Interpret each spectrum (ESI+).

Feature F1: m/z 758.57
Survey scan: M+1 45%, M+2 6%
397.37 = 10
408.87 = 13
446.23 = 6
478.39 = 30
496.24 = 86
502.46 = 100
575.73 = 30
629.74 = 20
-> Ion formula probably C42H81NO8P+. Retention time: 33.7 min. Collision energy 35.

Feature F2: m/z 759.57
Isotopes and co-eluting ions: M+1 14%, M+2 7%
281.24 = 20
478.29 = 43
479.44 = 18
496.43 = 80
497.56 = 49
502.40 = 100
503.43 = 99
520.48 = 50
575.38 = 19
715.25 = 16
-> Ion formula probably C42H81NO8P+. What was isolated is the M+1 isotope of that ion. Estimated probability 0.70. Retention time: 33.7 min. Collision energy 35.

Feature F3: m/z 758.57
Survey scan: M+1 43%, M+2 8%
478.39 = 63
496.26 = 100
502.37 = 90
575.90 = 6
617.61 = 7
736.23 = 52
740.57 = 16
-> Ion formula probably C42H81NO8P+. A better scan would help confirm this. Retention time: 33.7 min. Collision energy 35.

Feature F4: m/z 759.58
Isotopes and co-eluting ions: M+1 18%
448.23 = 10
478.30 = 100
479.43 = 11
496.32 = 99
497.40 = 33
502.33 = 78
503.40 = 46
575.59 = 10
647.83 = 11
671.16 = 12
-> Ion formula probably C42H81NO8P+. What was isolated is the M+1 isotope of that ion. Estimated probability 0.66. Retention time: 33.7 min. Collision energy 35.

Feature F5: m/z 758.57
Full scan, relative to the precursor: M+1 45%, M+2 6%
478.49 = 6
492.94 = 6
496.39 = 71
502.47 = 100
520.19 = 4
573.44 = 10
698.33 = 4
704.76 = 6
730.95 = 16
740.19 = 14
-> Ion formula probably C42H81NO8P+. Retention time: 33.8 min. Collision energy 35.

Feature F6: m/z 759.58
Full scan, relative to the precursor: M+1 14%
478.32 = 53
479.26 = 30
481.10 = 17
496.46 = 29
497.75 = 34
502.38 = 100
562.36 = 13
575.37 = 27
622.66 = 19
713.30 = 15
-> Ion formula probably C42H81NO8P+. What was isolated is the M+1 isotope of that ion. Retention time: 33.8 min. Collision energy 35.

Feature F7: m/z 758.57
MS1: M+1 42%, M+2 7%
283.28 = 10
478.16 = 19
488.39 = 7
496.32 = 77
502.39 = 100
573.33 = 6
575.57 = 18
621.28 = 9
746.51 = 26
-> Ion formula probably C42H81NO8P+. A better scan would help confirm this. Retention time: 33.8 min. Collision energy 35.

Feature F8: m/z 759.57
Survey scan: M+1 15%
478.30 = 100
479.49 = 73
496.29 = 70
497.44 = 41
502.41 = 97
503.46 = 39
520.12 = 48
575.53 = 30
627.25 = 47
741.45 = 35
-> Ion formula probably C42H81NO8P+. What was isolated is the M+1 isotope of that ion. Retention time: 33.8 min. Collision energy 35.

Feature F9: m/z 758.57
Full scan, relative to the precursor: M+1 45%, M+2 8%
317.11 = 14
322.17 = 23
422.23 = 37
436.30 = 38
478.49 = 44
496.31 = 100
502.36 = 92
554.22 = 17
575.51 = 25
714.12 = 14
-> Ion formula probably C42H81NO8P+. Retention time: 34.8 min. Collision energy 35.

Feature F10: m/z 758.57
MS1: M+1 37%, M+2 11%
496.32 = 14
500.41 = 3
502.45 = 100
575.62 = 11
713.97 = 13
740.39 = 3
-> Tentatively the lipid PC 34:2 (C42H80NO8P, [M+H]+). Estimated probability 0.65. Retention time: 34.8 min. Collision energy 35.

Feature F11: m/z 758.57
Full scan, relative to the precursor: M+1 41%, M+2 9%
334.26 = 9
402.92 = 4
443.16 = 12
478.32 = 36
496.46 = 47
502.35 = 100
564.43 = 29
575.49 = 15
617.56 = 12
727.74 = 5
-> Ion formula probably C42H81NO8P+. Estimated probability 0.55. Retention time: 34.8 min. Collision energy 35.

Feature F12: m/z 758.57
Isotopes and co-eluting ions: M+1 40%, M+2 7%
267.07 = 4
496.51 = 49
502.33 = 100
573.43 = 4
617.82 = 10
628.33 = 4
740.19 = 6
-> Ion formula probably C42H81NO8P+. A better scan would help confirm this. Retention time: 35.0 min. Collision energy 35.

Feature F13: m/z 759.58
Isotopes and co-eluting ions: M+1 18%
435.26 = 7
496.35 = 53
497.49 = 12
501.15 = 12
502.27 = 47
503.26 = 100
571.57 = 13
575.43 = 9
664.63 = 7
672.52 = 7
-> Ion formula probably C42H81NO8P+. What was isolated is the M+1 isotope of that ion. Estimated probability 0.71. Retention time: 35.0 min. Collision energy 35.

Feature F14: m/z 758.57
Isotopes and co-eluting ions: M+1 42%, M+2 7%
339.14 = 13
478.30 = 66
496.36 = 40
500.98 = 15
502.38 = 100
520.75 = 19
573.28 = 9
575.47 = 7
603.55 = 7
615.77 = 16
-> Ion formula probably C42H81NO8P+. A better scan would help confirm this. Retention time: 35.0 min. Collision energy 35.

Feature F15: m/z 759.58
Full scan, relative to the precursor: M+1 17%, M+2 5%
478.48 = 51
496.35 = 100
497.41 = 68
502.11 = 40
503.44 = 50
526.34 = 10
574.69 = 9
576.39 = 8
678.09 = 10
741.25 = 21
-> Ion formula probably C42H81NO8P+. What was isolated is the M+1 isotope of that ion. Estimated probability 0.71. Retention time: 35.0 min. Collision energy 35.

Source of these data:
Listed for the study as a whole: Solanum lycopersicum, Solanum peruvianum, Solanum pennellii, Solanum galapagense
Instrument: LTQ-FT (Thermo Fisher Scientific)
Sample metadata: tissue: fruit; cultivar: LA1408; organism: Solanum galapagense
Data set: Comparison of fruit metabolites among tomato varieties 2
